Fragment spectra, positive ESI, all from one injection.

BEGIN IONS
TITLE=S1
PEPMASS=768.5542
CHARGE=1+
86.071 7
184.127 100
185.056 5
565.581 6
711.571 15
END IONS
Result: Tentative composition C43H79NO8P+. Some main peaks are unassigned, so the spectrum may be mixed. It comes off at 29.8 min.

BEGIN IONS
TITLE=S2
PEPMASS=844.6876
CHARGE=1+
71.057 5
85.018 4
146.974 21
184.118 48
641.642 18 C41H85O4+
663.643 46
666.679 6
787.632 100 C44H88N2O7P+ (C3H7N lost)
END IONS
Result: Tentative composition C47H95N3O7P+. This ion alone may not settle the call. It comes off at 29.8 min.

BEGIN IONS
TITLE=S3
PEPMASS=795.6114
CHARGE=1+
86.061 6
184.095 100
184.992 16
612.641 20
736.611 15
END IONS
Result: Tentative composition C48H84NaO7+. This ion alone may not settle the call. Some main peaks are unassigned, so the spectrum may be mixed. It comes off at 29.8 min.

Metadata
Source: Homo sapiens
Instrument: Orbitrap Eclipse
Study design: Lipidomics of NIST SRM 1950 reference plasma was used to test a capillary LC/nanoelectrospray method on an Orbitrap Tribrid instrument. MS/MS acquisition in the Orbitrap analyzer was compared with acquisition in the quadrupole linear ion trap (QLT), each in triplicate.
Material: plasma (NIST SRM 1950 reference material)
Method: MS/MS in quadrupole linear ion trap
Title: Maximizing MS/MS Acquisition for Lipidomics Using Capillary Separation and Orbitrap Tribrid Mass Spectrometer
Tags: lipidomics, nanoLC, tribrid instrument
